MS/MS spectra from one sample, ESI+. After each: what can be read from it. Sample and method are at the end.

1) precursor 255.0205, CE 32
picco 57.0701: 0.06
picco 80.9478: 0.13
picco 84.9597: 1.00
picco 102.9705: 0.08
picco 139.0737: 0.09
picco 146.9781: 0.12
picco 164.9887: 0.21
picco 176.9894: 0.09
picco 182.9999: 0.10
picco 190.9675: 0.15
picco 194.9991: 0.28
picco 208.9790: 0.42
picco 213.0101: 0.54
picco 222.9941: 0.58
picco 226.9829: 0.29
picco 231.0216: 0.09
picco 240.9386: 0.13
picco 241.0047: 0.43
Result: Reads as calcium adduct ion (CaC6H15O6S+). The spectrum may be mixed. It comes off at 14.0 min.

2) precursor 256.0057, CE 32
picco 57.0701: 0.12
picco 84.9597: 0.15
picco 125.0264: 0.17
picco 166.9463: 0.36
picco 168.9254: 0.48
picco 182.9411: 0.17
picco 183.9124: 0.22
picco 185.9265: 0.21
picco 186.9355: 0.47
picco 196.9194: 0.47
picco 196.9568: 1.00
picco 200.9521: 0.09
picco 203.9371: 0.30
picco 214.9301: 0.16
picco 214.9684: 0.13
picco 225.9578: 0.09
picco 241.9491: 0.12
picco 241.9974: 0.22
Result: Reads as inorganic or metal-containing ion. It comes off at 13.9 min.

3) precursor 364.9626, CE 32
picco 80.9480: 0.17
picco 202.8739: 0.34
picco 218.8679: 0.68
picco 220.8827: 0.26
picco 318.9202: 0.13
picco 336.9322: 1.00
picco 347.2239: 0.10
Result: Reads as inorganic or metal-containing ion. It comes off at 13.9 min.

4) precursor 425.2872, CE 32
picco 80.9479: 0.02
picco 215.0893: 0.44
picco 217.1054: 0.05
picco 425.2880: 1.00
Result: Tentative composition C22H42NaO6+. It comes off at 14.0 min.
Fragment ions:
  m/z 215.0893 C8H16NaO5+
  m/z 217.1054 C8H18NaO5+
  m/z 425.2880 C22H42NaO6+ precursor

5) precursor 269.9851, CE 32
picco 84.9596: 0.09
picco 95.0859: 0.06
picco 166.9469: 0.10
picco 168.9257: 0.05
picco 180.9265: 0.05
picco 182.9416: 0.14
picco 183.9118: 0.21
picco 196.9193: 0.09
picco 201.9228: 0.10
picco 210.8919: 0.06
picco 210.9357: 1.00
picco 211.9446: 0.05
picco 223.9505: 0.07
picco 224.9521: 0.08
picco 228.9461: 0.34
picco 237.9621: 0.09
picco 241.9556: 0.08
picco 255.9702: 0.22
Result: Reads as inorganic or metal-containing ion. It comes off at 14.0 min.

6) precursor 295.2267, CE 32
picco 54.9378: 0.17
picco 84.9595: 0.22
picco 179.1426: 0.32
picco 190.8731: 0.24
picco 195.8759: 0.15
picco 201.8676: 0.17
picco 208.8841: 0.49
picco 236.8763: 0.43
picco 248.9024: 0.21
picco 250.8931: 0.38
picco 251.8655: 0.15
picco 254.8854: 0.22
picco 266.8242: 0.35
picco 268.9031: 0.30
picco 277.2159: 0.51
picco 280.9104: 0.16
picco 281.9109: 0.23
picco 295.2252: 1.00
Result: Neutral losses: H2O to 277.2159. The spectrum may be mixed. It comes off at 14.0 min.

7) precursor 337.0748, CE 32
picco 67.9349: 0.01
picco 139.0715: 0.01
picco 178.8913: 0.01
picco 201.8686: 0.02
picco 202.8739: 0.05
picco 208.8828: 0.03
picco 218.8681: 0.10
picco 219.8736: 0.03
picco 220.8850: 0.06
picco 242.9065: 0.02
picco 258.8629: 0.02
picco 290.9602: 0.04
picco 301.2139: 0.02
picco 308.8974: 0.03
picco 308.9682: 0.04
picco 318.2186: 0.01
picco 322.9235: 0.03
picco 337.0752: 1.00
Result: Reads as iron adduct ion (Fe2C9H27N3O3+). It comes off at 14.0 min.

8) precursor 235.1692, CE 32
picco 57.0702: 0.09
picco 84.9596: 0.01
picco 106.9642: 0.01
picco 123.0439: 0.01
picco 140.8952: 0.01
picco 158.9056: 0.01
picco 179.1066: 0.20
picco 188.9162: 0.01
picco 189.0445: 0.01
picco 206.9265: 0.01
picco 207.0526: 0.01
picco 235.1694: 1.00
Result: Tentatively 3,5-Ditert-butyl-4-hydroxybenzaldehyde, CC(C)(C)c1cc(C=O)cc(C(C)(C)C)c1O or a related isomer (C15H22O2, [M+H]+). It comes off at 13.9 min.
Possible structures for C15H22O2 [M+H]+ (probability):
  3,5-Ditert-butyl-4-hydroxybenzaldehyde, CC(C)(C)c1cc(C=O)cc(C(C)(C)C)c1O (43%)
  3,5-Di-tert-butylsalicylaldehyde, CC(C)(C)c1cc(C=O)c(O)c(C(C)(C)C)c1 (6%)
  other (51%)
Fragment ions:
  m/z 57.0702 C4H9+
  m/z 123.0439 C7H7O2+
  m/z 179.1066 C11H15O2+ loss of C4H8
  m/z 235.1694 C15H23O2+ precursor

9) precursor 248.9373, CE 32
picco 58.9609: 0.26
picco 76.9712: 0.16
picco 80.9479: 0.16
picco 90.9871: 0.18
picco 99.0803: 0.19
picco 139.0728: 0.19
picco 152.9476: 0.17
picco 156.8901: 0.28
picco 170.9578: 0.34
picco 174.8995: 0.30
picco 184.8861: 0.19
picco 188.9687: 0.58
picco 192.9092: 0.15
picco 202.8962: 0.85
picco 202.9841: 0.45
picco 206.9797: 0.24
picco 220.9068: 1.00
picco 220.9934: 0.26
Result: Reads as inorganic or metal-containing ion. The spectrum may be mixed. It comes off at 14.0 min.

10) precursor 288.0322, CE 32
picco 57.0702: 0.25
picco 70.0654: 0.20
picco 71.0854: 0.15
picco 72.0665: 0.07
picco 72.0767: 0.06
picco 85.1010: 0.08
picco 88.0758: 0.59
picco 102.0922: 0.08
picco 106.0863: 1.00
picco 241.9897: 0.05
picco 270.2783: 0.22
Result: By mass alone: 85.1010 C6H13+, 71.0854 C5H11+, 70.0654 C4H8N+, 57.0702 C4H9+. The spectrum may be mixed. It comes off at 14.0 min.

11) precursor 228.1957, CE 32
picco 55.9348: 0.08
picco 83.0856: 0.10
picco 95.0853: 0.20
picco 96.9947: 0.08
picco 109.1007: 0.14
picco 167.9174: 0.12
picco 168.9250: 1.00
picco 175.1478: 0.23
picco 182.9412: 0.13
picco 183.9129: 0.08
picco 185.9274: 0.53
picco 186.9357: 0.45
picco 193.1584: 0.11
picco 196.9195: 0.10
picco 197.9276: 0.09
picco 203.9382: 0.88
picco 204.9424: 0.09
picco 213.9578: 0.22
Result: Tentative composition C13H26NO2+. This spectrum alone may not be enough to confirm it. Some main peaks are unassigned, so the spectrum may be mixed. The spectrum may be mixed. It comes off at 14.0 min.

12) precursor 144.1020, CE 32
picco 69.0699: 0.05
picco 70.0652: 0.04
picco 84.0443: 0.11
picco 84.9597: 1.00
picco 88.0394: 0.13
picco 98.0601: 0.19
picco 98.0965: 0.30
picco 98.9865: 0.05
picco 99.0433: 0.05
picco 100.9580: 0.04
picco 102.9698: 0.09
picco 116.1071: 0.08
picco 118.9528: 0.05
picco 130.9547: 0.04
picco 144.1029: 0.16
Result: Ion formula C7H14NO2+; adduct and structure open. It comes off at 14.0 min.

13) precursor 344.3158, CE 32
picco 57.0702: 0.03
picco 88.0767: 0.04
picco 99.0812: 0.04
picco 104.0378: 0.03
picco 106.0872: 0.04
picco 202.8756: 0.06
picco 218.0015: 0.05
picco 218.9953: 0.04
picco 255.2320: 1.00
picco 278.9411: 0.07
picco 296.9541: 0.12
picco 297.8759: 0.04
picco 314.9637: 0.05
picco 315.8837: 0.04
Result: Ion formula C20H42NO3+; adduct and structure open. This scan alone may not settle the call. The spectrum may be mixed. It comes off at 14.0 min.
Fragment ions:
  m/z 88.0767 C4H10NO+
  m/z 106.0872 C4H12NO2+
  m/z 255.2320 C16H31O2+ loss of C4H11NO

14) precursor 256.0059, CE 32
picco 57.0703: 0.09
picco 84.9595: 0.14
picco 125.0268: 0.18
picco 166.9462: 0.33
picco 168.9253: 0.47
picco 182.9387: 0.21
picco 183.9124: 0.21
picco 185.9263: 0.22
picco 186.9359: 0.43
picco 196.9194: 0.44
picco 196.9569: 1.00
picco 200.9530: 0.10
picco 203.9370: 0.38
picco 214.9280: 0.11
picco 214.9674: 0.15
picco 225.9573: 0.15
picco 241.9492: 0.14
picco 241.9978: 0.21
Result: Reads as inorganic or metal-containing ion. It comes off at 14.0 min.

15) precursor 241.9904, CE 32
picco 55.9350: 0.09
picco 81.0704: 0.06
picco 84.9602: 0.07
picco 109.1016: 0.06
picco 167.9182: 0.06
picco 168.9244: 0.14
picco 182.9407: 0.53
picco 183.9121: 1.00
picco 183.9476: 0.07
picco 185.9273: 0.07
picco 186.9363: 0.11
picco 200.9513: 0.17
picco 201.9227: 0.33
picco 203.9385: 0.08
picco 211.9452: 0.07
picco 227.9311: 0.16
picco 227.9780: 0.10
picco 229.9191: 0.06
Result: Reads as inorganic or metal-containing ion. It comes off at 14.0 min.

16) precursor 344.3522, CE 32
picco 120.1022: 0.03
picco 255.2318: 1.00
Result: Formula candidates: C21H46NO2+, score 0.13. The spectrum may be mixed. It comes off at 13.9 min.

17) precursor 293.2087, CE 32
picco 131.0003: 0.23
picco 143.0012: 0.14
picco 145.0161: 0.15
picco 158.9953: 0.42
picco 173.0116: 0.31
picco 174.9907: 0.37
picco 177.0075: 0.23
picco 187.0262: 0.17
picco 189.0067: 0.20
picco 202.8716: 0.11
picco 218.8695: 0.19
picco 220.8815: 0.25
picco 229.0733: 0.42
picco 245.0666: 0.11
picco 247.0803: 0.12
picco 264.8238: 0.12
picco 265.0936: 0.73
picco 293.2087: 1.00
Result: Ion formula C16H30NaO3+; adduct and structure open. Another ion of the same compound would help confirm this. Some main peaks are unassigned, so the spectrum may be mixed. The spectrum may be mixed. It comes off at 14.0 min.

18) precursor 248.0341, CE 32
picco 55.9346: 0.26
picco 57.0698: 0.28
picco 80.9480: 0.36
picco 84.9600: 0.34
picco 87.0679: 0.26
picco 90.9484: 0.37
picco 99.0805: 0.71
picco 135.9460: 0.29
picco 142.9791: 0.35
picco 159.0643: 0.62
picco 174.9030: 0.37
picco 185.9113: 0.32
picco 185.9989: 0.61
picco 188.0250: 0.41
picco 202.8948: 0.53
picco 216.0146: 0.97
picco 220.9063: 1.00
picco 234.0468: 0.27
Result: Reads as inorganic or metal-containing ion. It comes off at 13.9 min.

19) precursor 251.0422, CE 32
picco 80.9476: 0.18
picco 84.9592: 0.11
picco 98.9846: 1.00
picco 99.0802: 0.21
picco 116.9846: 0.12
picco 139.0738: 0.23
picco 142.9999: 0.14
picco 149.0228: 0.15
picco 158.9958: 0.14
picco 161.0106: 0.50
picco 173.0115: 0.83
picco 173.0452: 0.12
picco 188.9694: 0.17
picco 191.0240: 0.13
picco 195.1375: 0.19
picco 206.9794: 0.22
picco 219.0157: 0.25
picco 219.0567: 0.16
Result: Reads as metal adduct ion. The spectrum may be mixed. It comes off at 14.0 min.

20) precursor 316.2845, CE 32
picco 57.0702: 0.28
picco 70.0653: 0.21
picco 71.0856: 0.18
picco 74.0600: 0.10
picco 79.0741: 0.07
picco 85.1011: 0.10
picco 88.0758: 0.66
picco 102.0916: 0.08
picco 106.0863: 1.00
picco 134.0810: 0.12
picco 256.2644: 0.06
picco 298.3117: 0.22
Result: C18H38NO3+; most likely C18H37NO3 as [M+H]+. No structure assigned. The spectrum may be mixed. It comes off at 14.0 min.
Possible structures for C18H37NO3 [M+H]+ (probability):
  N,N-bis(2-hydroxyethyl)tetradecanamide, CCCCCCCCCCCCCC(=O)N(CCO)CCO (25%)
  other (75%)
Fragment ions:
  m/z 57.0702 C4H9+
  m/z 70.0653 C4H8N+
  m/z 71.0856 C5H11+
  m/z 74.0600 C3H8NO+
  m/z 85.1011 C6H13+
  m/z 88.0758 C4H10NO+
  m/z 102.0916 C5H12NO+
  m/z 106.0863 C4H12NO2+
  m/z 134.0810 C5H12NO3+
  m/z 256.2644 C16H34NO+ loss of C2H4O2

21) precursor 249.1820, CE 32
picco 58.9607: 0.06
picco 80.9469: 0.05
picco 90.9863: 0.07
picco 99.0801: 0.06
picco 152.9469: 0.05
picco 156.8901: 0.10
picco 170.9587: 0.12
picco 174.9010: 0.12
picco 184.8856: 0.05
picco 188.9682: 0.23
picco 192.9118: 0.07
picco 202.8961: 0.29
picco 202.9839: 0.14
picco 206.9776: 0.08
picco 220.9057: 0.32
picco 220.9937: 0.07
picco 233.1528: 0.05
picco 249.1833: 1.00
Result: Reads as inorganic or metal-containing ion. The spectrum may be mixed. It comes off at 13.9 min.

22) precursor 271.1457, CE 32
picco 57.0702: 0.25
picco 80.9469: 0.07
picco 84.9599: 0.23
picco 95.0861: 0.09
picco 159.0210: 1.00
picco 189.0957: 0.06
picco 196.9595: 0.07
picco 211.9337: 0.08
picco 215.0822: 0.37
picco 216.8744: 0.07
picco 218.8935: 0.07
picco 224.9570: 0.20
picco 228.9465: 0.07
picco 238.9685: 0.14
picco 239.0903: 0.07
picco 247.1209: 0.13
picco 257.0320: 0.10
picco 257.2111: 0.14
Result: Neutral losses: C4H8 to 215.0822. By mass alone: 95.0861 C7H11+, 57.0702 C4H9+. The spectrum may be mixed. It comes off at 14.0 min.

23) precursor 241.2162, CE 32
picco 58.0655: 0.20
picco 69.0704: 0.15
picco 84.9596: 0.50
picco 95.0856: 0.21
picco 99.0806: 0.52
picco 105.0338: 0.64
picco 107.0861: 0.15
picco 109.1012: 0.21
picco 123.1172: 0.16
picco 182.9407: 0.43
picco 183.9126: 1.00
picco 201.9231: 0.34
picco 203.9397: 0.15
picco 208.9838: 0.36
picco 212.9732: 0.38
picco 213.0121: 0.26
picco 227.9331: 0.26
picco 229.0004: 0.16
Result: By mass alone: 123.1172 C9H15+, 109.1012 C8H13+, 99.0806 C6H11O+, 95.0856 C7H11+, 69.0704 C5H9+. The spectrum may be mixed. It comes off at 14.0 min.

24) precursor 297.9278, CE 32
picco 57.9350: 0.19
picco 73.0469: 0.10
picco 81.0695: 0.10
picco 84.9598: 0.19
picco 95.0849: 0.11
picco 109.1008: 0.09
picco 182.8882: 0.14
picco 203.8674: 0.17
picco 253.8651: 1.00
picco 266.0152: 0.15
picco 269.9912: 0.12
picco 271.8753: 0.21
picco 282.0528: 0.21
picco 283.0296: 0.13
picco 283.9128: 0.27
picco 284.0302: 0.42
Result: By mass alone: 81.0695 C6H9+. The spectrum may be mixed. It comes off at 14.0 min.

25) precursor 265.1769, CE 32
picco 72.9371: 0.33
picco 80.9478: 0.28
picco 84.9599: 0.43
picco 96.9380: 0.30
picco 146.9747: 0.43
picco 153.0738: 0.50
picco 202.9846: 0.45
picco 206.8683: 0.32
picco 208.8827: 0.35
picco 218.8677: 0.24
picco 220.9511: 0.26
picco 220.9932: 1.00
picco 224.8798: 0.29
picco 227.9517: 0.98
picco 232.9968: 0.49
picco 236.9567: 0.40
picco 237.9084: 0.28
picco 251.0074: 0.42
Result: Unknown. The spectrum may be mixed. It comes off at 14.0 min.

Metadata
Sample origin: Homo sapiens
Mass spectrometer: Thermo Q Exactive HF-X Orbitrap
Clinical group: normal semen quality
Material: seminal plasma
Birth outcome: Live birth
Sample: seminal quality: NSQ; chromatography: Reversed phase; Acquity UPLC HSS T3 C18 (100 x 2.1mm, 1.8um)
Dataset: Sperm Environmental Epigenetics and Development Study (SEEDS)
